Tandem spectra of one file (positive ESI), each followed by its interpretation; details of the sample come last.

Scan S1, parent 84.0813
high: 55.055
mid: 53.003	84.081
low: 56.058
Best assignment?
Tentative composition C5H10N+. (p = 0.85). Retention 16.0 min.
Peak formulas, by exact mass: 84.081 = C5H10N+ (precursor) | 55.055 = C4H7+ (loss of CH3N)

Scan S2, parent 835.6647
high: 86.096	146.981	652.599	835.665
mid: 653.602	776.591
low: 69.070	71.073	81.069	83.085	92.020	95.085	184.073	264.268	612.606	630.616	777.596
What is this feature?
The ion is C47H93N2NaO6P+. Retention 15.9 min.

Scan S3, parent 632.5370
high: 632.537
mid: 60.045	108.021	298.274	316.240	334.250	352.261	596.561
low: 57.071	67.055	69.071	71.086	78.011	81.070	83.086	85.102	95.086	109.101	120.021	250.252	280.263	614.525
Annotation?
Losses from the precursor: HCl to 596.561. Small ions: 109.101 C8H13+, 95.086 C7H11+, 85.102 C6H13+, 83.086 C6H11+, 81.070 C6H9+, 71.086 C5H11+, 69.071 C5H9+, 67.055 C5H7+. Retention 15.9 min.

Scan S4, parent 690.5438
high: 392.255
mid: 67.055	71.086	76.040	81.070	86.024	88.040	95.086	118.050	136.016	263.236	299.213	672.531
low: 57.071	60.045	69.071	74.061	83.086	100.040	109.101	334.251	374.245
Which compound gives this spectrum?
Small ions: 118.050 C4H8NO3+, 109.101 C8H13+, 100.040 C4H6NO2+, 95.086 C7H11+, 88.040 C3H6NO2+, 86.024 C3H4NO2+, 83.086 C6H11+, 81.070 C6H9+, 76.040 C2H6NO2+, 74.061 C3H8NO+, 71.086 C5H11+, 69.071 C5H9+, 67.055 C5H7+. Retention 16.0 min.

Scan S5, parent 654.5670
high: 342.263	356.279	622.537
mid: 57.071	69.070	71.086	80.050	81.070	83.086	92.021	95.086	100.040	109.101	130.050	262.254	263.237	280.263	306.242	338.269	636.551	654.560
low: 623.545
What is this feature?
Tentative composition C39H76NO6+. (p = 0.74). Retention 16.0 min.
Peak formulas, by exact mass: 338.269 = C20H36NO3+ | 263.237 = C18H31O+ | 262.254 = C18H32N+ | 130.050 = C5H8NO3+ | 109.101 = C8H13+ | 100.040 = C4H6NO2+ | 95.086 = C7H11+ | 83.086 = C6H11+ | 81.070 = C6H9+ | 80.050 = C5H6N+ | 71.086 = C5H11+ | 69.070 = C5H9+ | 57.071 = C4H9+

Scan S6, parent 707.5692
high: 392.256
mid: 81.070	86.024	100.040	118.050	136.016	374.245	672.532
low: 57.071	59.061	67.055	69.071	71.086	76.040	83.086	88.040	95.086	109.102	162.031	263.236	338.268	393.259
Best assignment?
Small ions: 118.050 C4H8NO3+, 109.102 C8H13+, 100.040 C4H6NO2+, 95.086 C7H11+, 88.040 C3H6NO2+, 86.024 C3H4NO2+, 83.086 C6H11+, 81.070 C6H9+, 76.040 C2H6NO2+, 71.086 C5H11+, 69.071 C5H9+, 67.055 C5H7+. Candidate ion formulas, none certain: C40H75N4O6+, score 0.10. Retention 15.8 min.

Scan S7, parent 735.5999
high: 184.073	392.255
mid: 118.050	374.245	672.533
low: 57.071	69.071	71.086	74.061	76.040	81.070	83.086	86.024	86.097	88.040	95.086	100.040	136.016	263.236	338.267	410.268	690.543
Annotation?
Small ions: 118.050 C4H8NO3+, 100.040 C4H6NO2+, 95.086 C7H11+, 88.040 C3H6NO2+, 86.097 C5H12N+, 86.024 C3H4NO2+, 83.086 C6H11+, 81.070 C6H9+, 76.040 C2H6NO2+, 69.071 C5H9+, 57.071 C4H9+. Retention 15.9 min.

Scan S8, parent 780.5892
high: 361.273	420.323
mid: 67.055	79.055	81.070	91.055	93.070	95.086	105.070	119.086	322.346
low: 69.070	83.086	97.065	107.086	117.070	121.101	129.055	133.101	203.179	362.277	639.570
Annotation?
The ion is C45H83NO7P+. Likely class: Glycerophospholipids. (p = 1.00). Retention 15.8 min.
Peak formulas, by exact mass: 203.179 = C15H23+ | 133.101 = C10H13+ | 129.055 = C6H9O3+ | 121.101 = C9H13+ | 119.086 = C9H11+ | 117.070 = C9H9+ | 107.086 = C8H11+ | 105.070 = C8H9+ | 97.065 = C6H9O+ | 95.086 = C7H11+ | 93.070 = C7H9+ | 91.055 = C7H7+ | 83.086 = C6H11+ | 81.070 = C6H9+ | 79.055 = C6H7+ | 69.070 = C5H9+ | 67.055 = C5H7+

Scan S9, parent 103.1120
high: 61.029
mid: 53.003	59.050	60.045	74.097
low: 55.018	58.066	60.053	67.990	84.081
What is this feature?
Small ions: 74.097 C4H12N+, 58.066 C3H8N+. Retention 15.9 min.

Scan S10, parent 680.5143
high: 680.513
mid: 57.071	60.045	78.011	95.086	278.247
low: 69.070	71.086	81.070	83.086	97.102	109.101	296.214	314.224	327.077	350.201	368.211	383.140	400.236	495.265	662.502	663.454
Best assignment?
Small ions: 109.101 C8H13+, 97.102 C7H13+, 95.086 C7H11+, 83.086 C6H11+, 81.070 C6H9+, 71.086 C5H11+, 69.070 C5H9+. Retention 15.9 min.

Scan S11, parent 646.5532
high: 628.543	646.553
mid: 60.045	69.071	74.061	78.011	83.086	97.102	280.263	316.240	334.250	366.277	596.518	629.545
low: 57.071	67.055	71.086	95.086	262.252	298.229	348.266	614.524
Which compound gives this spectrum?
Small ions: 97.102 C7H13+, 95.086 C7H11+, 83.086 C6H11+, 74.061 C3H8NO+, 71.086 C5H11+, 69.071 C5H9+, 67.055 C5H7+. Retention 16.0 min.

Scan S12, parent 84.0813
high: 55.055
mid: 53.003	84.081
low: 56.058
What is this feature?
Tentative composition C5H10N+. (p = 0.85). Retention 15.9 min.
Peak formulas, by exact mass: 84.081 = C5H10N+ (precursor) | 55.055 = C4H7+ (loss of CH3N)

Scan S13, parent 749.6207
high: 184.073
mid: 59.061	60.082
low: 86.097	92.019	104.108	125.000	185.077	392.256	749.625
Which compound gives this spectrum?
Tentative composition C42H87NO7P+. The selected precursor is its M+1 isotope peak. (p = 0.52). Retention 15.9 min.

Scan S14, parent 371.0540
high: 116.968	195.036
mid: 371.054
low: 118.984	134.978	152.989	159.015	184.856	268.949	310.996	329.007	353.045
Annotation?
Likely metal adduct ion. (p = 0.78). Retention 16.0 min.

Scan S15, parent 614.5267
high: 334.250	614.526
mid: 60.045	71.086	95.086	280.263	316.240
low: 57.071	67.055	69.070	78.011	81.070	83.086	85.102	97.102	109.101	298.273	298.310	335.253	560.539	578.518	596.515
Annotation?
Small ions: 109.101 C8H13+, 97.102 C7H13+, 95.086 C7H11+, 85.102 C6H13+, 83.086 C6H11+, 81.070 C6H9+, 71.086 C5H11+, 69.070 C5H9+, 67.055 C5H7+. Retention 16.0 min.

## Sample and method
Source: Homo sapiens
Mass spectrometer: Q-Exactive MS
Study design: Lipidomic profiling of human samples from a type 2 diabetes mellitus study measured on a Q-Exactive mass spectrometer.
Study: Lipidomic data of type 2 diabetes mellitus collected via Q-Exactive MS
Tags: metabolomics
Accession: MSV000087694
